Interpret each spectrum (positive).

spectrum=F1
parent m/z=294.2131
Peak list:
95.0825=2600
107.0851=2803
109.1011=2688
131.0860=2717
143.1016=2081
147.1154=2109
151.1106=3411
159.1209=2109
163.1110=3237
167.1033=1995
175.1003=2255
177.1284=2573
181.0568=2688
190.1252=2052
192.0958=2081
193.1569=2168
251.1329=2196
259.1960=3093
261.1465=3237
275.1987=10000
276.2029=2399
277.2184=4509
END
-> Small ions: 109.1011 C8H13+. RT = 5.3 min

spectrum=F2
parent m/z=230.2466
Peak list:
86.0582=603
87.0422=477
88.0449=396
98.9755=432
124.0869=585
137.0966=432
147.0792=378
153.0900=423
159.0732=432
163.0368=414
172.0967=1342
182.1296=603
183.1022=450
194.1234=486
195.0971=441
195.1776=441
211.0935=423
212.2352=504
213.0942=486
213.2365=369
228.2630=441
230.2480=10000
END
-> Neutral losses: H2O to 212.2352. Ion formula probably C14H32NO+. A better scan would help confirm this. RT = 5.3 min

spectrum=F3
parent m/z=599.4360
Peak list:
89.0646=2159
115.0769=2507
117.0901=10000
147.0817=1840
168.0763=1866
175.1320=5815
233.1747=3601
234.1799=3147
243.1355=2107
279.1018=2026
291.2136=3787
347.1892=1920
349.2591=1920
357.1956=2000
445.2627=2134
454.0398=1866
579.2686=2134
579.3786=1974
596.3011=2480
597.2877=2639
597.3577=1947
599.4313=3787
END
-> Fragment formulas: 445.2627 C19H41O11+, 233.1747 C12H25O4+, 175.1320 C9H19O3+, 117.0901 C6H13O2+. Ion formula probably C30H63O11+. Some main peaks are unassigned, so the spectrum may be mixed. RT = 5.3 min

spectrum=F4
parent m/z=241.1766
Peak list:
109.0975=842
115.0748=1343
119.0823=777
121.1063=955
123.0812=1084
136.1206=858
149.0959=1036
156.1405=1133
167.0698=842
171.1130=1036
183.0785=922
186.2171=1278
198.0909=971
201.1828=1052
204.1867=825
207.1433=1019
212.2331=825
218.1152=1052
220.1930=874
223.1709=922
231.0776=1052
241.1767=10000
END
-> Ion formula probably C12H26NaO3+. A better scan would help confirm this. RT = 5.4 min

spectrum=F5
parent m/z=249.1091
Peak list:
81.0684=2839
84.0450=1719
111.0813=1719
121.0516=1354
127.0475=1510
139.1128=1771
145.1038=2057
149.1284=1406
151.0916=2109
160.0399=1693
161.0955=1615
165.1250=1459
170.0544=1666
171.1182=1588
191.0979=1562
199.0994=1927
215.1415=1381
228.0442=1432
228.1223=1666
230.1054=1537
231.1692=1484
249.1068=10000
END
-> Small ions: 139.1128 C9H15O+, 111.0813 C7H11O+, 84.0450 C4H6NO+. Commonly read as 84.0450 (glutamate or glutamine fragment), though other structures fit. RT = 5.4 min

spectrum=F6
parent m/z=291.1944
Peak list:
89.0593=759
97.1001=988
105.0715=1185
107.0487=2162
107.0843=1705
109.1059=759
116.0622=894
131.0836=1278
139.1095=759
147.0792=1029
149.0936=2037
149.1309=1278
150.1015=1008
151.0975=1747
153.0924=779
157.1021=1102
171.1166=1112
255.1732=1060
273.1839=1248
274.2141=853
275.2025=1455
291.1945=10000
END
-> Neutral losses: H2O to 273.1839, 2 H2O to 255.1732. The ion is C18H27O3+. A better scan would help confirm this. RT = 5.7 min

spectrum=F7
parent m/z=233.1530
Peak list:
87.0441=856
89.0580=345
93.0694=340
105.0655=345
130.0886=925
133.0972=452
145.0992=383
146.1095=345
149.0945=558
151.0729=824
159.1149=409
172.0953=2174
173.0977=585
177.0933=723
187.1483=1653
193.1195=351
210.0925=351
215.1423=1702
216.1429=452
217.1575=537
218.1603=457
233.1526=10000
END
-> Neutral losses: H2O to 215.1423, CH2O2 to 187.1483. Assigned ions: 215.1423 C15H19O+, 187.1483 C14H19+, 93.0694 C7H9+, 87.0441 C4H7O2+. The ion is C15H21O2+. RT = 5.8 min

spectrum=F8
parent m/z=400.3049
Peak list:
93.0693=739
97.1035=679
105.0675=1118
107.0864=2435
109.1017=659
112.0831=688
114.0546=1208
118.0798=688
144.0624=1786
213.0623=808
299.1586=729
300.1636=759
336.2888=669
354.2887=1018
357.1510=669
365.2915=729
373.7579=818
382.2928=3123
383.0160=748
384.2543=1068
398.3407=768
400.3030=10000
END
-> Neutral losses: H2O to 382.2928, CH2O2 + H2O to 336.2888. Ion formula probably C22H42NO5+. A better scan would help confirm this. RT = 5.8 min

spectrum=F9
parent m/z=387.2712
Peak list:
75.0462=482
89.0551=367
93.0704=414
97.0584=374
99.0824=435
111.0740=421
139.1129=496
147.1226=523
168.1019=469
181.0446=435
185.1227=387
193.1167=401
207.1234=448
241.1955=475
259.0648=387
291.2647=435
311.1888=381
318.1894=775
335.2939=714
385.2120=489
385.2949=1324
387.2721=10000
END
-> Small ions: 93.0704 C7H9+. RT = 5.9 min

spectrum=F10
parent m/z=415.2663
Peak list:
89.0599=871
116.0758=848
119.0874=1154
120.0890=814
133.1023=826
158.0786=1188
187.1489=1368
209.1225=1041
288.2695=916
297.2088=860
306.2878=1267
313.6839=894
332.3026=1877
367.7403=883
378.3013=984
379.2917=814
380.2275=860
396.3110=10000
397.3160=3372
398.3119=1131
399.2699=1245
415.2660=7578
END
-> Small ions: 89.0599 C4H9O2+. RT = 6.0 min

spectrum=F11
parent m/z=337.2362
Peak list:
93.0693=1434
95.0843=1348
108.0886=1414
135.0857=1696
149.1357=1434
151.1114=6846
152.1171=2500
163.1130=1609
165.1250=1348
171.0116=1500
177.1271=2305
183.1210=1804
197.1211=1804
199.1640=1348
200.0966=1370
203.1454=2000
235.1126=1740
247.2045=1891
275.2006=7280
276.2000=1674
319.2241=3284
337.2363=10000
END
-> Neutral losses: H2O to 319.2241. Main product ions: 275.2006 C18H27O2+, 247.2045 C17H27O+, 177.1271 C12H17O+, 151.1114 C10H15O+, 93.0693 C7H9+. Ion formula probably C20H33O4+. RT = 6.0 min

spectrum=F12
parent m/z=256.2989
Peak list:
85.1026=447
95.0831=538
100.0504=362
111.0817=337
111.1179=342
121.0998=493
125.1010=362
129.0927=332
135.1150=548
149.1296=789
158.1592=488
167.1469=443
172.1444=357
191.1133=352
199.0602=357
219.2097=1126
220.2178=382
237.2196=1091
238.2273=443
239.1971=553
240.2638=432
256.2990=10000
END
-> No annotation. RT = 6.0 min

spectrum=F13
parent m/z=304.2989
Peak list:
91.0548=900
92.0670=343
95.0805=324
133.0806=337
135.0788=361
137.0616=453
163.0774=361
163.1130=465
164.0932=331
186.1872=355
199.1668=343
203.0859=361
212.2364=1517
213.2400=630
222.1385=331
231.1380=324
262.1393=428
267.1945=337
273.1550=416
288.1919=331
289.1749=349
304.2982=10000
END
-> Peaks explained: 212.2364 C14H30N+, 91.0548 C7H7+. Tentatively Benzododecinium, CCCCCCCCCCCC[N+](C)(C)Cc1ccccc1 or a related isomer (C21H38N, [M]+). RT = 6.0 min

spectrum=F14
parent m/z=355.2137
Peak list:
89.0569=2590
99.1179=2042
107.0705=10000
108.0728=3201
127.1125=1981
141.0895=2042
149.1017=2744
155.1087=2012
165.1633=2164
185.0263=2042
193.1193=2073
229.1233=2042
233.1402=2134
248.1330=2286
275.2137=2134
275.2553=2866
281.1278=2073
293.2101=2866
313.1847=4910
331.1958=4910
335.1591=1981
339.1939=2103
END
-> Neutral losses: SO3 to 275.2553. Ion formula probably C16H35O6S+. A better scan would help confirm this. Some main peaks are unassigned, so the spectrum may be mixed. RT = 6.0 min

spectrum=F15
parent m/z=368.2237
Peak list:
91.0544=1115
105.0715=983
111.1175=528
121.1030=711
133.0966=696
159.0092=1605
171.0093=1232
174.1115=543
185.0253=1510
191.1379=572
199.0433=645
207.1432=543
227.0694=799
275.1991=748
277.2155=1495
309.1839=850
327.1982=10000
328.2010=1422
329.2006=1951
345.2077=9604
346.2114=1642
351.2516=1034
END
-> Small ions: 133.0966 C5H13N2O2+, 111.1175 C8H15+, 91.0544 C7H7+. RT = 6.1 min

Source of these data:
Listed for the study as a whole: Homo sapiens, environmental samples
Acquired on: maXis
Preparation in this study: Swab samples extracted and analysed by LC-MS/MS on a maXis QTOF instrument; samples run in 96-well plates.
Material: house wall surface
Study: Amazon skin and environmental samples
Keywords: Amazon, skin, environment
